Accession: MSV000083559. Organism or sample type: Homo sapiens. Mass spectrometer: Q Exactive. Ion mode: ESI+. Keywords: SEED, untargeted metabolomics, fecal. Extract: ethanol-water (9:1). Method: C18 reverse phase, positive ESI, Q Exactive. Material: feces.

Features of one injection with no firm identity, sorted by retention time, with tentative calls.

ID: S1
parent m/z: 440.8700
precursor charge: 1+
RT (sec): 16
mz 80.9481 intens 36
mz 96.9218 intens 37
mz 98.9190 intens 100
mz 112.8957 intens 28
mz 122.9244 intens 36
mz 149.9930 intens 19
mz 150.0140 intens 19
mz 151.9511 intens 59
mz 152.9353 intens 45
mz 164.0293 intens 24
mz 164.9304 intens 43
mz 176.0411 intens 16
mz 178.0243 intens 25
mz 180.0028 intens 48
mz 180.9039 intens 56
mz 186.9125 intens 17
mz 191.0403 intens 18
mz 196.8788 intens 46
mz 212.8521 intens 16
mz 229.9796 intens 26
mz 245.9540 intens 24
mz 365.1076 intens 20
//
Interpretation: Likely inorganic or metal-containing ion. A better scan would help confirm this.

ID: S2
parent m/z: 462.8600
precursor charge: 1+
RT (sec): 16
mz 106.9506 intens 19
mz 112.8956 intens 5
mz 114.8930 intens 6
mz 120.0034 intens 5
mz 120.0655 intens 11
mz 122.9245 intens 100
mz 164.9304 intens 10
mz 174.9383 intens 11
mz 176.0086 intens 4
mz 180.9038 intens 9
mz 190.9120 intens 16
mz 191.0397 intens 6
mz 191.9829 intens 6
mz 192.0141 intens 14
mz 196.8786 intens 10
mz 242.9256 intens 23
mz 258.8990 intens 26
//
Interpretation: Likely inorganic or metal-containing ion.

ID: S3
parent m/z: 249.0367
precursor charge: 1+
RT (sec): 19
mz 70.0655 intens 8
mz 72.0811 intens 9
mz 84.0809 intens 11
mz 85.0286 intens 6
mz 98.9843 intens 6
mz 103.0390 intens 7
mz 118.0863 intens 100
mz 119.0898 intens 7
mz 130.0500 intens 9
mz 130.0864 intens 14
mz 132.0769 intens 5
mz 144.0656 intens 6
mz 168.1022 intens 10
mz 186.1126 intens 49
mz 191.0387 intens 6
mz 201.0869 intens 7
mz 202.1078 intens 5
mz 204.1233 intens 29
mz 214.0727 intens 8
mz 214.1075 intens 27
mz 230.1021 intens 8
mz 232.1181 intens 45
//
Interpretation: Fragments with one fitting formula: 144.0656 C6H10NO3+, 130.0500 C5H8NO3+, 103.0390 C4H7O3+, 85.0286 C4H5O2+, 72.0811 C4H10N+, 70.0655 C4H8N+.

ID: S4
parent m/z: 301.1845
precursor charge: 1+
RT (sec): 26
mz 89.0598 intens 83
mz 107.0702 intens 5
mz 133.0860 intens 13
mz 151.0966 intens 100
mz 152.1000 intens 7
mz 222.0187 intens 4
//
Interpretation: [2M+H]+ of C6H14O4; best candidate, uncertain: Triethylene glycol, OCCOCCOCCO. Another ion of the same compound would help confirm this.
Peak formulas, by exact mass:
89.0598: C4H9O2+
107.0702: C4H11O3+
151.0966: C6H15O4+

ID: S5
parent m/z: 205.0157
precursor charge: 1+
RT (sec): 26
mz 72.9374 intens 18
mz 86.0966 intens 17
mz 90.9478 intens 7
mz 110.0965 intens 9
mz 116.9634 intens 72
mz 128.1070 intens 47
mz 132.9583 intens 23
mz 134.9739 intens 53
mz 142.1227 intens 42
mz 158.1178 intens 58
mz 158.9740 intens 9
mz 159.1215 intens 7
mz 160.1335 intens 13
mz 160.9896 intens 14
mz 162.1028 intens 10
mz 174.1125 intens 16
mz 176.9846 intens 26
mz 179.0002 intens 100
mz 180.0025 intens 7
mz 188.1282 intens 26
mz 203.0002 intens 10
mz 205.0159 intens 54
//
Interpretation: Mass differences fit C2H4 to 176.9846.

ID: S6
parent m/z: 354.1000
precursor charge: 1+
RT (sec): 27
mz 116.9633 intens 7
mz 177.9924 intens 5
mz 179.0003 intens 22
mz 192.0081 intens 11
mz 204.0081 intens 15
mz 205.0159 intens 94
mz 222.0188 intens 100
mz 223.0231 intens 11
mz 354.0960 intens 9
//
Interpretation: Formula candidates: C16H20NO6S+, score 0.62. Top candidate: [M+H]+ of C16H19NO6S. Under C16H20NO6S+: fragments: 205.0159 C7H9O5S+, 179.0003 C5H7O5S+, 116.9633 C3HO3S+.

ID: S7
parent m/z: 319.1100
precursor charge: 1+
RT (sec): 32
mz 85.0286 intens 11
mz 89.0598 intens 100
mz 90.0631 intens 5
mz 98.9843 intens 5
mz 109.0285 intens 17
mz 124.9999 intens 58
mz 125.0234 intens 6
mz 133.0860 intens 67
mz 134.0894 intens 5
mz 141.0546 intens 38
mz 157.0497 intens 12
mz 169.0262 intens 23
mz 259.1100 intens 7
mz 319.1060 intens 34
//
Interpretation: Formula candidates: C10H20N2NaO8+, score 0.10. Fragments with one fitting formula: 89.0598 C4H9O2+, 85.0286 C4H5O2+. Often a marker: 89.0598 (polyethylene glycol unit); isomers are possible.

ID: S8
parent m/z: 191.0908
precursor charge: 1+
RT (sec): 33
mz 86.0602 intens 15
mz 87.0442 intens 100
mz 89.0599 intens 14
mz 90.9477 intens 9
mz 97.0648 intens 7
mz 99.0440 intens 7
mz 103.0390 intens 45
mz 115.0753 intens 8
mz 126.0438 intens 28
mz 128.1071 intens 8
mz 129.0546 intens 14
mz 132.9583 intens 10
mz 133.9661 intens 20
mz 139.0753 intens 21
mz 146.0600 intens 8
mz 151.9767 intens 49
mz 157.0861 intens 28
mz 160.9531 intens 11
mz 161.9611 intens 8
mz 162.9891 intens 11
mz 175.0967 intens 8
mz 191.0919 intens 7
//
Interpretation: Tentative composition C8H15O5+.
